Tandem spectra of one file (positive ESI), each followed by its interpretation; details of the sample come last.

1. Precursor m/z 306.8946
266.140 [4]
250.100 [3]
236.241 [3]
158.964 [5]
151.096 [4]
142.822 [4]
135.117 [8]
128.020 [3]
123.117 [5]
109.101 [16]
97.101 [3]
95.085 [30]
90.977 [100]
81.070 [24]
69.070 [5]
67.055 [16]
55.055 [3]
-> Fragments with one fitting formula: 95.085 C7H11+, 81.070 C6H9+, 69.070 C5H9+, 67.055 C5H7+. RT 408 s.

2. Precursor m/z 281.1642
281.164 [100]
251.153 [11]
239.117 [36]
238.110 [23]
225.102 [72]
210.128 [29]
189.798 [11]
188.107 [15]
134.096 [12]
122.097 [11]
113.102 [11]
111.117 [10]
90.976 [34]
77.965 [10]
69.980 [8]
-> Tentative composition C18H21N2O+. This scan alone may not settle the call. RT 409 s.
Annotated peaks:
  281.164 = precursor
  251.153 = C17H19N2+ (loss of CH2O)
  239.117 = C15H15N2O+ (loss of C3H6)
  238.110 = C15H14N2O+•
  225.102 = C14H13N2O+ (loss of C4H8)
  210.128 = C15H16N+ (loss of C3H5NO)
  188.107 = C12H14NO+ (loss of C6H7N)
  134.096 = C9H12N+
  122.097 = C8H12N+
  111.117 = C8H15+

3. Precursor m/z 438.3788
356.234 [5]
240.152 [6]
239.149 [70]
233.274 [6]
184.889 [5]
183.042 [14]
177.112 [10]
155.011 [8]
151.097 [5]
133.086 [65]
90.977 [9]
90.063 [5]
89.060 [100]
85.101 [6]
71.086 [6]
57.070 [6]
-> C23H52NO6+; most likely C23H48O6 as [M+NH4]+. No structure assigned. Likely class: Organooxygen compounds. RT 410 s.
Annotated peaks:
  239.149 = C10H23O6+
  151.097 = C6H15O4+
  85.101 = C6H13+
  71.086 = C5H11+
  57.070 = C4H9+
Structure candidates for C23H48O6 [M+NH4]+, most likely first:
  2-[2-[2-[2-(2-tridecoxyethoxy)ethoxy]ethoxy]ethoxy]ethanol, CCCCCCCCCCCCCOCCOCCOCCOCCOCCO (0.13)
  CCCCCCCCCCCC(C)OCCOCCOCCOCCOCCO (in silico) (0.08)
  CCCCCCCC(CCCCC)OCCOCCOCCOCCOCCO (0.03)
  none of these (0.76)

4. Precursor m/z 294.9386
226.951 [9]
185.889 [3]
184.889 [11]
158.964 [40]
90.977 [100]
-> Reads as inorganic or metal-containing ion. RT 411 s.

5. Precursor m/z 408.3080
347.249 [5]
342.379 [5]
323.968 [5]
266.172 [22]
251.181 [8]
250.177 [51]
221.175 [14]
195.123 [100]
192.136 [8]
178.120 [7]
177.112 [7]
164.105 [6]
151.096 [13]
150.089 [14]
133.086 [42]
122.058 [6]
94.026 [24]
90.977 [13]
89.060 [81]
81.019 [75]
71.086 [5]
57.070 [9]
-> Tentative composition C22H43NNaO4+. RT 411 s.
Annotated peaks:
  266.172 = C13H25NNaO3+
  250.177 = C13H25NNaO2+
  221.175 = C11H25O4+
  192.136 = C10H19NNaO+
  178.120 = C9H17NNaO+
  164.105 = C8H15NNaO+
  151.096 = C6H15O4+
  150.089 = C7H13NNaO+
  122.058 = C5H9NNaO+
  94.026 = C3H5NNaO+
  81.019 = CH5O4+
  71.086 = C5H11+
  57.070 = C4H9+

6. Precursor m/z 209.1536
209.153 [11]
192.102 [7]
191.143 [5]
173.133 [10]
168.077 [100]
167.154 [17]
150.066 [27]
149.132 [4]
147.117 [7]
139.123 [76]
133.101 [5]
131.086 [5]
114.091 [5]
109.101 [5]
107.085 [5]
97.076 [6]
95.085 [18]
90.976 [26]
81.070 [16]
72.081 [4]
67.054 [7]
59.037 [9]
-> Tentative composition C13H21O2+. Much of the strong signal is not assigned to this ion. RT 411 s.

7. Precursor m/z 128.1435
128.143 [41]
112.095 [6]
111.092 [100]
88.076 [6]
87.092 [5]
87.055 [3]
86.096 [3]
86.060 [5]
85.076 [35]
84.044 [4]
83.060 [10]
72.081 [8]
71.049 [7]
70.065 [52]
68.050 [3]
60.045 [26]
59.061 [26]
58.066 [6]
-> C8H18N+; most likely C8H17N as [M+H]+. No structure assigned. Much of the strong signal is not assigned to this ion. RT 413 s.

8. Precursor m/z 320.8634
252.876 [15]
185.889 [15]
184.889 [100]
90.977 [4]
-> Reads as inorganic or metal-containing ion. RT 414 s.

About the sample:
Organism or sample type: Mus sp.
MS platform: Q Exactive
Material: small intestine lumen contents
Study: Mice GI lumen contents
Tags: Metabolomics, Mice, Mice GI contents
Repository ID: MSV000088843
